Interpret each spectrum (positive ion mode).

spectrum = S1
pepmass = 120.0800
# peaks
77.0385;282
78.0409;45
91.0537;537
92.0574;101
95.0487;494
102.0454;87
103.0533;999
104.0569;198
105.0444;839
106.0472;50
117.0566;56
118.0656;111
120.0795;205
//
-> Precursor loses NH3 to 103.0533. Low-mass fragments fit 118.0656 C8H8N+, 91.0537 C7H7+, 77.0385 C6H5+. Often a marker: 91.0537 (benzyl or tropylium); isomers are possible. Formula: undetermined. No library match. It comes off at 178 s.

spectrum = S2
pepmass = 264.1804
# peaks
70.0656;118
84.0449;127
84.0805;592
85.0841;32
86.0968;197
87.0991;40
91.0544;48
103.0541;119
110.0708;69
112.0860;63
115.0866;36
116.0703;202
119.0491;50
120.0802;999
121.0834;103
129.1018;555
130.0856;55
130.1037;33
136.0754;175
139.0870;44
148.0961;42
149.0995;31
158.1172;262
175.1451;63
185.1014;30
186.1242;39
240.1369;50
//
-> Low-mass fragments fit 116.0703 C5H10NO2+, 110.0708 C5H8N3+, 86.0968 C5H12N+, 84.0805 C5H10N+, 70.0656 C4H8N+. Often a marker: 86.0968 (leucine or isoleucine immonium), 84.0805 (lysine or pipecolate immonium); isomers are possible. Formula: undetermined. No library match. It comes off at 165 s.

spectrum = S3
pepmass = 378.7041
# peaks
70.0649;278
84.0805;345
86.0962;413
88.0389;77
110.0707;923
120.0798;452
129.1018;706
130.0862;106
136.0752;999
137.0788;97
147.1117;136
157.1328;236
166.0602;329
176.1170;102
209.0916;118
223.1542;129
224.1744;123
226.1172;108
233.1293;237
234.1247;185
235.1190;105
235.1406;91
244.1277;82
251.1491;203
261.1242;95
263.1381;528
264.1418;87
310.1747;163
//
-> Low-mass fragments fit 88.0389 C3H6NO2+, 86.0962 C5H12N+, 84.0805 C5H10N+, 70.0649 C4H8N+. Often a marker: 86.0962 (leucine or isoleucine immonium), 84.0805 (lysine or pipecolate immonium), 70.0649 (proline immonium); isomers are possible. Formula: undetermined. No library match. It comes off at 172 s.

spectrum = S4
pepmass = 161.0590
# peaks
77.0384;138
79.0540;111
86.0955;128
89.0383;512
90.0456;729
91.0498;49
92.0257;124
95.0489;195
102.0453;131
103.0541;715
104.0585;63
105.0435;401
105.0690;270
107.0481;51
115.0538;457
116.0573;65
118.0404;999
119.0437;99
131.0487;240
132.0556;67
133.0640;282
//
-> Precursor loses CO to 133.0640, CH2O to 131.0487, CH2O2 to 115.0538. Low-mass fragments fit 132.0556 C7H6N3+, 118.0404 C6H4N3+, 115.0538 C9H7+, 103.0541 C8H7+, 89.0383 C7H5+, 79.0540 C6H7+, 77.0384 C6H5+. Formula: undetermined. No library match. It comes off at 174 s.

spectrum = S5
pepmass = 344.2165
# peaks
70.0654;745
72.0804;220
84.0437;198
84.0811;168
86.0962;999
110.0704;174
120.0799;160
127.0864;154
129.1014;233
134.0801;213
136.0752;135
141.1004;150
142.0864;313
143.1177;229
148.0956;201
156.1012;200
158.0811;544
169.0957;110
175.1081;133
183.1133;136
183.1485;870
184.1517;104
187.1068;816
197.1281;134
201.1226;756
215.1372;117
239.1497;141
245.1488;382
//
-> Low-mass fragments fit 142.0864 C7H12NO2+, 86.0962 C5H12N+, 84.0811 C5H10N+, 72.0804 C4H10N+, 70.0654 C4H8N+. Often a marker: 86.0962 (leucine or isoleucine immonium), 84.0811 (lysine or pipecolate immonium), 70.0654 (proline immonium); isomers are possible. Formula: undetermined. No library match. It comes off at 170 s.

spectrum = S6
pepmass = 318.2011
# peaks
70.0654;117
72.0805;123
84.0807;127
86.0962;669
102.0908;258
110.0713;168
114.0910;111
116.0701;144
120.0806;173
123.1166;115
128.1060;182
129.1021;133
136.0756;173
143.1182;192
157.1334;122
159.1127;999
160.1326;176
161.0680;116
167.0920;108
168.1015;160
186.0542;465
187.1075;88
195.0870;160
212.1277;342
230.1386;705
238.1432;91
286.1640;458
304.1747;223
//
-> Low-mass fragments fit 143.1182 C7H15N2O+, 123.1166 C9H15+, 116.0701 C5H10NO2+, 110.0713 C5H8N3+, 86.0962 C5H12N+, 84.0807 C5H10N+, 72.0805 C4H10N+, 70.0654 C4H8N+. Often a marker: 110.0713 (histidine immonium), 86.0962 (leucine or isoleucine immonium); isomers are possible. Formula: undetermined. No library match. It comes off at 164 s.

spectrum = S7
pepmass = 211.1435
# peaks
70.0652;380 (C4H8N+)
74.0594;80 (C3H8NO+)
84.0445;61 (C4H6NO+)
84.0808;437 (C5H10N+)
86.0960;144 (C5H12N+)
91.0547;63 (C7H7+)
93.0710;78 (C7H9+)
95.0495;40
98.0608;72 (C5H8NO+)
103.0539;471 (C8H7+)
104.0563;40
105.0436;53
108.0802;30
110.0704;80
112.0841;145
113.0706;37
120.0804;999
121.0841;88
126.0909;257 (C7H12NO+ (C4H7NO lost))
127.0872;79 (C6H11N2O+ (C5H8O lost))
129.1017;49
153.1040;36
154.0854;33
155.0826;41 (C7H11N2O2+ (C4H8 lost))
158.1178;273 (C8H16NO2+ (C3H3N lost))
171.1137;52 (C8H15N2O2+ (C3H4 lost))
175.1419;60
195.1225;46
//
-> Best ion formula, uncertain: C11H19N2O2+. The call may need more than this one scan. It comes off at 169 s.

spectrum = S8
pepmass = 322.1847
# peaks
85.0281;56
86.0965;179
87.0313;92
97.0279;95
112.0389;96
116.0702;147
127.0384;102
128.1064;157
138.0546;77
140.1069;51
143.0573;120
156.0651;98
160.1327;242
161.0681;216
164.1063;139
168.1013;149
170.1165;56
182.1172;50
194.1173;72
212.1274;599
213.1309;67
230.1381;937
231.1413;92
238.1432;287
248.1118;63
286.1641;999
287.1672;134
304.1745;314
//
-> Precursor loses H2O to 304.1745, 2 H2O to 286.1641, C6H10O5 to 160.1327. Low-mass fragments fit 116.0702 C5H10NO2+, 112.0389 C5H6NO2+, 86.0965 C5H12N+, 85.0281 C4H5O2+. Often a marker: 86.0965 (leucine or isoleucine immonium); isomers are possible. Formula: undetermined. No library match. It comes off at 166 s.

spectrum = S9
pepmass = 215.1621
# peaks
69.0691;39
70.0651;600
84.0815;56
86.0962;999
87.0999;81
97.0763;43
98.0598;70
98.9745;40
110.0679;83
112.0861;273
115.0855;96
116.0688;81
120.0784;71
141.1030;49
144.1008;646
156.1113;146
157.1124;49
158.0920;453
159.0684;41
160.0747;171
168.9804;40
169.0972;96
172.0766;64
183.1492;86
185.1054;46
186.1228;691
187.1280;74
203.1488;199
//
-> Low-mass fragments fit 158.0920 C6H12N3O2+. Formula candidates: C8H19N6O+ (58% of fragment height). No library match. It comes off at 175 s.

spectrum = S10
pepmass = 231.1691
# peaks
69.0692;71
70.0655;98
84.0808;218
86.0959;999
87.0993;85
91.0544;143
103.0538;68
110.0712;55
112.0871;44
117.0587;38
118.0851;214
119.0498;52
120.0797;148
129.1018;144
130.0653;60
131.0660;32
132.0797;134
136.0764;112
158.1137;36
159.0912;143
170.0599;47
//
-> Low-mass fragments fit 86.0959 C5H12N+, 84.0808 C5H10N+, 70.0655 C4H8N+. Often a marker: 86.0959 (leucine or isoleucine immonium), 84.0808 (lysine or pipecolate immonium); isomers are possible. Formula: undetermined. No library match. It comes off at 173 s.

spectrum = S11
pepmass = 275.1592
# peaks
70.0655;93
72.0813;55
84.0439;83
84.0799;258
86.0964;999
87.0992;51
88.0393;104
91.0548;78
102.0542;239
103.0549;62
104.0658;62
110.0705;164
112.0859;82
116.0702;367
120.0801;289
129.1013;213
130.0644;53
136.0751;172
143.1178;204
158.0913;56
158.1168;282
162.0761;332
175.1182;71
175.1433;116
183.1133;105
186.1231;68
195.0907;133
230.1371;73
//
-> Precursor loses C5H8O4 to 143.1178. Low-mass fragments fit 116.0702 C5H10NO2+, 91.0548 C7H7+, 88.0393 C3H6NO2+, 86.0964 C5H12N+, 84.0439 C4H6NO+, 72.0813 C4H10N+, 70.0655 C4H8N+. Often a marker: 86.0964 (leucine or isoleucine immonium); isomers are possible. Formula: undetermined. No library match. It comes off at 167 s.

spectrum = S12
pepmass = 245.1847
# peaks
84.0806;105 (C5H10N+)
86.0961;999 (C5H12N+)
87.0989;33
110.0716;41
120.0801;130
129.1013;49
132.1014;42 (C6H14NO2+)
//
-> [M+H]+ of C12H24N2O3; probably H-Ile-Leu-OH, CCC(C)C(N)C(=O)NC(CC(C)C)C(=O)O or a near isomer. It comes off at 173 s.
Candidates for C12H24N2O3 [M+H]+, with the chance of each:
- Leucylleucine, CC(C)CC(N)C(=O)NC(CC(C)C)C(=O)O 30%
- H-Leu-Ile-OH, CCC(C)C(NC(=O)C(N)CC(C)C)C(=O)O 8%
- H-Ile-Leu-OH, CCC(C)C(N)C(=O)NC(CC(C)C)C(=O)O 6%
- Isoleucylisoleucine, CCC(C)C(N)C(=O)NC(C(=O)O)C(C)CC 4%
- other 52%

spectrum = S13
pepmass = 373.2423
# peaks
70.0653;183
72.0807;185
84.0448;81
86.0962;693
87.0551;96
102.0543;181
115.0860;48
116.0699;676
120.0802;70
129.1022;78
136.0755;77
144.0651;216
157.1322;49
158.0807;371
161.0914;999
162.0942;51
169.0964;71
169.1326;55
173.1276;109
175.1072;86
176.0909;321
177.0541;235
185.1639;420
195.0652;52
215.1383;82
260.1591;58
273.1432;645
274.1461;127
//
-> Low-mass fragments fit 144.0651 C6H10NO3+, 87.0551 C3H7N2O+, 86.0962 C5H12N+, 84.0448 C4H6NO+, 72.0807 C4H10N+, 70.0653 C4H8N+. Often a marker: 86.0962 (leucine or isoleucine immonium), 70.0653 (proline immonium); isomers are possible. Formula: undetermined. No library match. It comes off at 171 s.

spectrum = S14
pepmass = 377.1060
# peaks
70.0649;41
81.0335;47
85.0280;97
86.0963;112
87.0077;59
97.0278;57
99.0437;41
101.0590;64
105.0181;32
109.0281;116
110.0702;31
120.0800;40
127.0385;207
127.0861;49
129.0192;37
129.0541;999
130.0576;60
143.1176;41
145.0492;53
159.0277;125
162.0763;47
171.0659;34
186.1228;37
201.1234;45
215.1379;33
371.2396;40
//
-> Low-mass fragments fit 87.0077 C3H3O3+, 86.0963 C5H12N+, 85.0280 C4H5O2+. Formula: undetermined. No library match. It comes off at 167 s.

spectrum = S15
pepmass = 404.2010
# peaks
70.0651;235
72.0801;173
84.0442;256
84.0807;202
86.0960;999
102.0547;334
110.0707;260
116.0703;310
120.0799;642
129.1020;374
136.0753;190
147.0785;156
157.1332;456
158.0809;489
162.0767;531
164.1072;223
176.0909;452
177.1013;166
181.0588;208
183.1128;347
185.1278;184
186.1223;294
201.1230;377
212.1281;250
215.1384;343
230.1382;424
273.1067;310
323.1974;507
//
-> Low-mass fragments fit 164.1072 C10H14NO+, 116.0703 C5H10NO2+, 102.0547 C4H8NO2+, 86.0960 C5H12N+, 84.0807 C5H10N+, 84.0442 C4H6NO+, 70.0651 C4H8N+. Often a marker: 86.0960 (leucine or isoleucine immonium), 84.0807 (lysine or pipecolate immonium), 84.0442 (glutamate or glutamine fragment); isomers are possible. Formula: undetermined. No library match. It comes off at 166 s.

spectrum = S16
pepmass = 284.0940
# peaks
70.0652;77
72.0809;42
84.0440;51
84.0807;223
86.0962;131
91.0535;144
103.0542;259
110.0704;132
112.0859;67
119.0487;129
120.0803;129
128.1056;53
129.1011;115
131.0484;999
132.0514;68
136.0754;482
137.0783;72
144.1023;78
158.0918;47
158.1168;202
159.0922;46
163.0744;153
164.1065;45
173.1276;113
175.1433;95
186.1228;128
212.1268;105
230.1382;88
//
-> Best ion formula, uncertain: C13H18NO4S+. This scan alone may not settle the call. It comes off at 170 s.

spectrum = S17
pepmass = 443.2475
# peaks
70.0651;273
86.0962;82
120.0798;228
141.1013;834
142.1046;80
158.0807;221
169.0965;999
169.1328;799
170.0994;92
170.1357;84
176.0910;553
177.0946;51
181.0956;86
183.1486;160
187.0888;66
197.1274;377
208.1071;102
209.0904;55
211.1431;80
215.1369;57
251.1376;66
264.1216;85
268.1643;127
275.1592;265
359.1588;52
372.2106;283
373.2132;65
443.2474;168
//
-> Low-mass fragments fit 86.0962 C5H12N+, 70.0651 C4H8N+. Often a marker: 70.0651 (proline immonium); isomers are possible. Formula: undetermined. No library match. It comes off at 176 s.

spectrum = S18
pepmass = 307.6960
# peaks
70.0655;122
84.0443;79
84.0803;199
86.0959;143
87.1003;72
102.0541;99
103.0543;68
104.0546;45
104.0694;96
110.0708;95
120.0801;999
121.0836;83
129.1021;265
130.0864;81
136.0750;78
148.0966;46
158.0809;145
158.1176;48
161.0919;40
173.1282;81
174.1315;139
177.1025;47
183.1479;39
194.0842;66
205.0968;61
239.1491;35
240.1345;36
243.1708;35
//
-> Low-mass fragments fit 103.0543 C8H7+, 86.0959 C5H12N+, 84.0803 C5H10N+, 84.0443 C4H6NO+, 70.0655 C4H8N+. Often a marker: 84.0803 (lysine or pipecolate immonium); isomers are possible. Formula: undetermined. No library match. It comes off at 167 s.

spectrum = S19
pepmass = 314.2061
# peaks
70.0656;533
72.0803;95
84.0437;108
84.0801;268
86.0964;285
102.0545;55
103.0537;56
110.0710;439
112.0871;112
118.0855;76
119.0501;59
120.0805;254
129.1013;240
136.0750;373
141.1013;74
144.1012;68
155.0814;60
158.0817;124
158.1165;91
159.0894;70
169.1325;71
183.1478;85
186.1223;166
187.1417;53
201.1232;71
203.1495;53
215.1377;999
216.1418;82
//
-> Low-mass fragments fit 158.0817 C7H12NO3+, 112.0871 C5H10N3+, 110.0710 C5H8N3+, 103.0537 C8H7+, 102.0545 C4H8NO2+, 86.0964 C5H12N+, 72.0803 C4H10N+, 70.0656 C4H8N+. Often a marker: 110.0710 (histidine immonium), 86.0964 (leucine or isoleucine immonium), 70.0656 (proline immonium); isomers are possible. Formula: undetermined. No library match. It comes off at 170 s.

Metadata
Source given for the study: food metagenome
Acquired on: maXis
Preparation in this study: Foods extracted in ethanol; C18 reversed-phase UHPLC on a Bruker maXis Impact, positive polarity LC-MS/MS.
Sample: method: C18 RP-UHPLC, positive mode, maXis Impact; dose: 1x dilution; extract: ethanol; material: food
Dataset: FOOD Project - Plate 1
